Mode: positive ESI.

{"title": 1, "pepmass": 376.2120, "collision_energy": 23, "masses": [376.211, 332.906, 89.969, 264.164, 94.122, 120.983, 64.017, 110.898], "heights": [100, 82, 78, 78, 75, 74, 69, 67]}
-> Tentative composition C21H30NO5+. This scan alone may not settle the call. Some main peaks are unassigned, so the spectrum may be mixed. tR 13.4 min.

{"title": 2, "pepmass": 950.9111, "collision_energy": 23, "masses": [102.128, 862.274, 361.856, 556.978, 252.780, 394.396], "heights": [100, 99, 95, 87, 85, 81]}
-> Tentative composition C60H120NO6+. Some main peaks are unassigned, so the spectrum may be mixed. tR 13.4 min.

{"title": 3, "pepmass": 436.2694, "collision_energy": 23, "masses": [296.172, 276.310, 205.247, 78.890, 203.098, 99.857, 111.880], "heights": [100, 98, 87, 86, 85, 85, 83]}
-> Tentative composition C24H38NO6+. This scan alone may not settle the call. Some main peaks are unassigned, so the spectrum may be mixed. tR 13.5 min.

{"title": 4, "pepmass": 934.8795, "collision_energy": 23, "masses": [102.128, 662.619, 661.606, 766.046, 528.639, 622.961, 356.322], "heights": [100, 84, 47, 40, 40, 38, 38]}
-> Tentative composition C59H116NO6+. tR 13.4 min.

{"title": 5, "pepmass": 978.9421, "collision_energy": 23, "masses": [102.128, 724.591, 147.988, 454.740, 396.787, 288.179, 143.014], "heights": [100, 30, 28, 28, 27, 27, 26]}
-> Ion formula C62H124NO6+; adduct and structure open. tR 13.4 min.

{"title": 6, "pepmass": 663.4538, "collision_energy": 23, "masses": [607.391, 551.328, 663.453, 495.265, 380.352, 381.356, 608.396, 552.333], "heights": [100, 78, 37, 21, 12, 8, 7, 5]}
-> [M+H]+ of C42H63O4P, probably Tris(2,4-di-tert-butylphenyl)phosphate, CC(C)(C)c1ccc(OP(=O)(Oc2ccc(C(C)(C)C)cc2C(C)(C)C)Oc2ccc(C(C)(C)C)cc2C(C)(C)C)c(C(C)(C)C)c1. (p = 0.78). tR 13.4 min.
Possible structures for C42H63O4P [M+H]+ (probability): 78% Tris(2,4-di-tert-butylphenyl)phosphate, CC(C)(C)c1ccc(OP(=O)(Oc2ccc(C(C)(C)C)cc2C(C)(C)C)Oc2ccc(C(C)(C)C)cc2C(C)(C)C)c(C(C)(C)C)c1; 22% none of these
Peaks: 495.265: C30H40O4P+; 551.328: C34H48O4P+; 607.391: C38H56O4P+; 663.453: precursor

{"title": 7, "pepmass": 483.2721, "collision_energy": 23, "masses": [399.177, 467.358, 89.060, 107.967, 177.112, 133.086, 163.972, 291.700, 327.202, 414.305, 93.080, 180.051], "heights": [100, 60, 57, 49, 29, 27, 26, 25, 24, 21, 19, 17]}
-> No annotation. tR 13.4 min.

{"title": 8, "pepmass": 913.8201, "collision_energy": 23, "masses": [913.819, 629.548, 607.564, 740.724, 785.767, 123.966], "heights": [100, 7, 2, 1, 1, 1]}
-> Tentative composition C57H110NaO6+. This scan alone may not settle the call. (p = 0.72). tR 13.4 min.
Peaks: 607.564: C37H76NaO4+; 629.548: C39H74NaO4+; 913.819: precursor

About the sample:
Organism: Homo sapiens
Mass spectrometer: Thermo Orbitrap Exploris 240
Preparation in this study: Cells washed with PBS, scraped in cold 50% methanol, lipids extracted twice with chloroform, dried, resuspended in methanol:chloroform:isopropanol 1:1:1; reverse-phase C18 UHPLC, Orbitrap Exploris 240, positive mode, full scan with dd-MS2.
Strain: HFF-hTERT fibroblasts
Treatment: mock infection
Time: 48 hours post infection
Material: cultured fibroblast cells
Sample: infection status: Uninfected
Data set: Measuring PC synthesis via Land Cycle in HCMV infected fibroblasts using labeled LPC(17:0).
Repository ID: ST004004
